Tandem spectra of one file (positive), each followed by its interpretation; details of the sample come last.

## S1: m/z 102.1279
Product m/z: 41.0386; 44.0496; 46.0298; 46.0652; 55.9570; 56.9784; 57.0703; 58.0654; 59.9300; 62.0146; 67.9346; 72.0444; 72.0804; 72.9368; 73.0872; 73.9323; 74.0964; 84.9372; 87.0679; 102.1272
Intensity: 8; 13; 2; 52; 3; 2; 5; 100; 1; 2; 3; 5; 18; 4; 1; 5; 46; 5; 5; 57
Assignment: Likely Triethylamine, CCN(CC)CC (C6H15N, [M+H]+). Class: Organonitrogen compounds. Estimated probability 0.80.
Candidates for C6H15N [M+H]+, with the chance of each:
- Triethylamine, CCN(CC)CC (80%)
- not listed (20%)
Assigned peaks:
- 102.1272 = C6H16N+ (precursor)
- 74.0964 = C4H12N+
- 72.0804 = C4H10N+
- 58.0654 = C3H8N+
- 57.0703 = C4H9+
- 46.0652 = C2H8N+
- 44.0496 = C2H6N+
- 41.0386 = C3H5+

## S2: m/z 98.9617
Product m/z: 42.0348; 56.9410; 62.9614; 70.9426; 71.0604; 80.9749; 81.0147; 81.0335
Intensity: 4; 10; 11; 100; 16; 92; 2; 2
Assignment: Reads as inorganic or metal-containing ion. Estimated probability 0.80.

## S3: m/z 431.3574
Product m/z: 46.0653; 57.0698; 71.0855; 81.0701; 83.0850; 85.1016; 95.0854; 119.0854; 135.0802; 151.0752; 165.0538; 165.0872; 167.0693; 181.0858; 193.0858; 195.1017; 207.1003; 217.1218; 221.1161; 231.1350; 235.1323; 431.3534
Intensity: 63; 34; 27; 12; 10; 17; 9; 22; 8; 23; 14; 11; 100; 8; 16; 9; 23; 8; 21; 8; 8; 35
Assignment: By mass alone: 135.0802 C9H11O+, 119.0854 C9H11+, 95.0854 C7H11+, 85.1016 C6H13+, 83.0850 C6H11+, 81.0701 C6H9+, 71.0855 C5H11+, 57.0698 C4H9+, 46.0653 C2H8N+.

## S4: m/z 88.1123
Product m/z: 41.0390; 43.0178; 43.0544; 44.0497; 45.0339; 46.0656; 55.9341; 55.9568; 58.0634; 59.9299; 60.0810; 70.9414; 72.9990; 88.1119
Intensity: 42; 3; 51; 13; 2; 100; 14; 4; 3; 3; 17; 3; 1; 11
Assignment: Ion C5H14N+, likely [M+H]+ of C5H13N; structure open. Class: Organonitrogen compounds. Estimated probability 0.89.
Candidates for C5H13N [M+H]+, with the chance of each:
- N-ethylpropan-1-amine, CCCNCC (16%)
- N,N-dimethylpropan-1-amine, CCCN(C)C (8%)
- N-ethylpropan-2-amine, CCNC(C)C (4%)
- methanidyl-methyl-propan-2-ylazanium, [CH2-][NH+](C)C(C)C (3%)
- not listed (69%)
Assigned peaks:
- 88.1119 = C5H14N+ (precursor)
- 60.0810 = C3H10N+
- 46.0656 = C2H8N+
- 44.0497 = C2H6N+
- 43.0544 = C3H7+
- 41.0390 = C3H5+

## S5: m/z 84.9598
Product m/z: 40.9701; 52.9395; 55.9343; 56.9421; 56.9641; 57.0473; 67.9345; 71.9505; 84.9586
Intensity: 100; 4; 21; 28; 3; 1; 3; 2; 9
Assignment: Reads as inorganic or metal-containing ion. Estimated probability 0.80.

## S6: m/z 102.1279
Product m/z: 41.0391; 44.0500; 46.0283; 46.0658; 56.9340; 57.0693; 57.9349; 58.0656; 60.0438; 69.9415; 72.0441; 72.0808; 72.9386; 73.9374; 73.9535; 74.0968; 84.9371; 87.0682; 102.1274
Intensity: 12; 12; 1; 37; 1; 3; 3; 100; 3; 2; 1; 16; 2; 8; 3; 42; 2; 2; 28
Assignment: Likely Triethylamine, CCN(CC)CC (C6H15N, [M+H]+). Class: Organonitrogen compounds. Estimated probability 0.80.
Candidates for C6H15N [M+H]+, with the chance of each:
- Triethylamine, CCN(CC)CC (80%)
- not listed (20%)
Assigned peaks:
- 102.1274 = C6H16N+ (precursor)
- 74.0968 = C4H12N+
- 72.0808 = C4H10N+
- 58.0656 = C3H8N+
- 46.0658 = C2H8N+
- 44.0500 = C2H6N+
- 41.0391 = C3H5+

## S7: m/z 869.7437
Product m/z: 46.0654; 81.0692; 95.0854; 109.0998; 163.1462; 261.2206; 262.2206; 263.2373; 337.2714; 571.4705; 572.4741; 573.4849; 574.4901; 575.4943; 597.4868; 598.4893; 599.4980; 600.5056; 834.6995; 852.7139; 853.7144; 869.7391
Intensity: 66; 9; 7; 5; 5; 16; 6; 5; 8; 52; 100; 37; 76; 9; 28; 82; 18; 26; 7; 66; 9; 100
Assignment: Losses from the precursor: NH3 to 852.7139. By mass alone: 95.0854 C7H11+, 81.0692 C6H9+, 46.0654 C2H8N+.

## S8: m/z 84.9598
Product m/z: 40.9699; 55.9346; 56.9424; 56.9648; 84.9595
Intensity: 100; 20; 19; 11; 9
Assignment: Reads as inorganic or metal-containing ion. Estimated probability 0.80.

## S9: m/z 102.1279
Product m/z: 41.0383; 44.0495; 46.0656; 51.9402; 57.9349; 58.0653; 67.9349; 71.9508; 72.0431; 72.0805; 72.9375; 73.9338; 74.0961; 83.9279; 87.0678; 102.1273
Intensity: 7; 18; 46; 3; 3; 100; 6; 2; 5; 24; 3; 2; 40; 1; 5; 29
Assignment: Likely Triethylamine, CCN(CC)CC (C6H15N, [M+H]+). Class: Organonitrogen compounds. Estimated probability 0.80.
Candidates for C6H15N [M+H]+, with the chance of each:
- Triethylamine, CCN(CC)CC (80%)
- not listed (20%)
Assigned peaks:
- 102.1273 = C6H16N+ (precursor)
- 74.0961 = C4H12N+
- 72.0805 = C4H10N+
- 58.0653 = C3H8N+
- 46.0656 = C2H8N+
- 44.0495 = C2H6N+
- 41.0383 = C3H5+

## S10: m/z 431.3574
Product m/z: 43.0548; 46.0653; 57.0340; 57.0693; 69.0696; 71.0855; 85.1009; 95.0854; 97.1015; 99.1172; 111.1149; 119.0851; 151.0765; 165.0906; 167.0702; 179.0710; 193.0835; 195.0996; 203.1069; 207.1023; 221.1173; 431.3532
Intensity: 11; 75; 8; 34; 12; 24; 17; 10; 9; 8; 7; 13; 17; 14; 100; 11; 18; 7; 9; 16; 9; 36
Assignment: By mass alone: 119.0851 C9H11+, 99.1172 C7H15+, 97.1015 C7H13+, 95.0854 C7H11+, 85.1009 C6H13+, 71.0855 C5H11+, 69.0696 C5H9+, 57.0693 C4H9+, 57.0340 C3H5O+, 46.0653 C2H8N+, 43.0548 C3H7+.

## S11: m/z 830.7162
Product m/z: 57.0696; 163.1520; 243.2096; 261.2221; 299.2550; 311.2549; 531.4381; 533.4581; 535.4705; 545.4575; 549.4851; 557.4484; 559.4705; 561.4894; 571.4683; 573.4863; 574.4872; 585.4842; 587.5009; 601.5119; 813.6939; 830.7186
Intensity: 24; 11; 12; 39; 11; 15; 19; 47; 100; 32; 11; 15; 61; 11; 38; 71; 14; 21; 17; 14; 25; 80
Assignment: By mass alone: 57.0696 C4H9+.

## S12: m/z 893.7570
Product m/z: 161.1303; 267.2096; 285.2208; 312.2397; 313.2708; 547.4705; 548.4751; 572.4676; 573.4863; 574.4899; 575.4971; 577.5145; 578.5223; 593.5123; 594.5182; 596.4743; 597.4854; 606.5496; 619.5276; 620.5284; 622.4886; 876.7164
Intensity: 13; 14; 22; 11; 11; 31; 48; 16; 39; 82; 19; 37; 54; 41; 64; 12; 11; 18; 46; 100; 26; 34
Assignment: No annotation.

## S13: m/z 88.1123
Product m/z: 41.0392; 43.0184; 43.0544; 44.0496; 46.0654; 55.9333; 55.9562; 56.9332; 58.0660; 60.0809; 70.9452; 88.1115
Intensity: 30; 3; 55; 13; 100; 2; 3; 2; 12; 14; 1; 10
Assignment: Ion C5H14N+, likely [M+H]+ of C5H13N; structure open. Class: Organonitrogen compounds. Estimated probability 0.89.
Candidates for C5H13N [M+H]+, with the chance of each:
- N-ethylpropan-1-amine, CCCNCC (16%)
- N,N-dimethylpropan-1-amine, CCCN(C)C (8%)
- N-ethylpropan-2-amine, CCNC(C)C (4%)
- methanidyl-methyl-propan-2-ylazanium, [CH2-][NH+](C)C(C)C (3%)
- not listed (69%)
Assigned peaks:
- 88.1115 = C5H14N+ (precursor)
- 60.0809 = C3H10N+
- 58.0660 = C3H8N+
- 46.0654 = C2H8N+
- 44.0496 = C2H6N+
- 43.0544 = C3H7+
- 41.0392 = C3H5+

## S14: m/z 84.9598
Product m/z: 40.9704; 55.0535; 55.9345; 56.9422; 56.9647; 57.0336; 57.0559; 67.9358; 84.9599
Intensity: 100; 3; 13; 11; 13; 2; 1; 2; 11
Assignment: Reads as inorganic or metal-containing ion. Estimated probability 0.80.

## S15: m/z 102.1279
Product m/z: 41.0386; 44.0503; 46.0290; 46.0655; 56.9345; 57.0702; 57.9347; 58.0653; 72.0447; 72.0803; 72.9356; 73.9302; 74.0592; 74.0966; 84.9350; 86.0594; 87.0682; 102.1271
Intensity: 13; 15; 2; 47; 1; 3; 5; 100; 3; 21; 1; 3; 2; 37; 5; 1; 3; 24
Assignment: Likely Triethylamine, CCN(CC)CC (C6H15N, [M+H]+). Class: Organonitrogen compounds. Estimated probability 0.80.
Candidates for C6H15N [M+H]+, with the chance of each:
- Triethylamine, CCN(CC)CC (80%)
- not listed (20%)
Assigned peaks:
- 102.1271 = C6H16N+ (precursor)
- 74.0966 = C4H12N+
- 72.0803 = C4H10N+
- 58.0653 = C3H8N+
- 46.0655 = C2H8N+
- 44.0503 = C2H6N+
- 41.0386 = C3H5+

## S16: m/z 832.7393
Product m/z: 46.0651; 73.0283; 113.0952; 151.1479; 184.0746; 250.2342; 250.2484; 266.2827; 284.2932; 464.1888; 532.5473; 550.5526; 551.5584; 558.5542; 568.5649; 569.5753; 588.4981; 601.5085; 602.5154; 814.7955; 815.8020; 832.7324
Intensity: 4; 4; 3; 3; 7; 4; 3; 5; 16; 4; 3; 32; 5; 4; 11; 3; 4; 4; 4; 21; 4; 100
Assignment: By mass alone: 151.1479 C11H19+, 73.0283 C3H5O2+, 46.0651 C2H8N+.

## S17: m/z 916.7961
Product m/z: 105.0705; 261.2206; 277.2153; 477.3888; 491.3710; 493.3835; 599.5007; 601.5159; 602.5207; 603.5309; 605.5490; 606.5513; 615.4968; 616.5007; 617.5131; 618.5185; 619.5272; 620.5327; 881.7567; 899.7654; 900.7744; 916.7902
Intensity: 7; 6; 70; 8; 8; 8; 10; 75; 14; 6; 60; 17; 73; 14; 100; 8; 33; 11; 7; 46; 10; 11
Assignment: Tentative composition C57H106NO7+.
Assigned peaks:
- 916.7902 = C57H106NO7+ (precursor)
- 899.7654 = C57H103O7+
- 881.7567 = C57H101O6+
- 619.5272 = C39H71O5+
- 617.5131 = C39H69O5+
- 615.4968 = C39H67O5+
- 605.5490 = C39H73O4+
- 601.5159 = C39H69O4+
- 599.5007 = C39H67O4+
- 493.3835 = C37H49+
- 491.3710 = C30H51O5+
- 277.2153 = C18H29O2+
- 261.2206 = C18H29O+
- 105.0705 = C8H9+

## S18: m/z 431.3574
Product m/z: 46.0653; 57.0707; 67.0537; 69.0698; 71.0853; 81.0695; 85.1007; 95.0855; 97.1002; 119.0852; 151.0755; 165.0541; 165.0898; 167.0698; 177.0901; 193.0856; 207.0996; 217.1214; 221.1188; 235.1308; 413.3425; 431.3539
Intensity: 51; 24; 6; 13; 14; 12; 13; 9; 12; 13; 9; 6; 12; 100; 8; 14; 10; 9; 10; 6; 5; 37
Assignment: By mass alone: 151.0755 C9H11O2+, 119.0852 C9H11+, 95.0855 C7H11+, 85.1007 C6H13+, 81.0695 C6H9+, 71.0853 C5H11+, 69.0698 C5H9+, 67.0537 C5H7+, 46.0653 C2H8N+.

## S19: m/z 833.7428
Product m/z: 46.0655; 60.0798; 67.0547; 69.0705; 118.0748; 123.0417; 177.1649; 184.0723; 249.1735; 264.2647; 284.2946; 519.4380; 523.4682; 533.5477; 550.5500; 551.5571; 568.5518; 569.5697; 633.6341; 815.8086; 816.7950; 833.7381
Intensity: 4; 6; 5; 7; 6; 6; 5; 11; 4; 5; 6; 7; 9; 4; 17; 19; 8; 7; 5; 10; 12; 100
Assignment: By mass alone: 67.0547 C5H7+, 46.0655 C2H8N+.

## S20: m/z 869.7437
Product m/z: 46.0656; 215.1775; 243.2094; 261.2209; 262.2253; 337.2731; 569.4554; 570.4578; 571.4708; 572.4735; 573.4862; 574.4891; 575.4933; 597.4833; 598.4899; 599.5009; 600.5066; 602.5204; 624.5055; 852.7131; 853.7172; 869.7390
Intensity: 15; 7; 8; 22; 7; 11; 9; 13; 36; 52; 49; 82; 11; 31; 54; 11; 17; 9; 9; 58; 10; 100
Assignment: Ion formula C55H98NO6+; adduct and structure open. The selected precursor is its M+1 isotope peak.

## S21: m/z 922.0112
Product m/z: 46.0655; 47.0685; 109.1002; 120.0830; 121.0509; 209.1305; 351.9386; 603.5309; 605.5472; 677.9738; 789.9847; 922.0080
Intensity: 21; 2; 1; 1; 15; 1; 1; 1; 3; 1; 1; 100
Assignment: By mass alone: 121.0509 C5H5N4+, 46.0655 C2H8N+.

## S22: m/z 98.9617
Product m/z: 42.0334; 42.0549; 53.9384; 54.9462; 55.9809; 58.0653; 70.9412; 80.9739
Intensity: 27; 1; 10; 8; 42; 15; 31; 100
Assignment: Reads as inorganic or metal-containing ion. Estimated probability 0.80.

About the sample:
Organism or sample type: Homo sapiens
Mass spectrometer: 6545 Q-TOF LC/MS
Study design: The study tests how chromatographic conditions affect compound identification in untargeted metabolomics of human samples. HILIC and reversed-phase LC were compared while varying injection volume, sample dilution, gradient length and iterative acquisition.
Sample: dose: 10 uL injection
Study: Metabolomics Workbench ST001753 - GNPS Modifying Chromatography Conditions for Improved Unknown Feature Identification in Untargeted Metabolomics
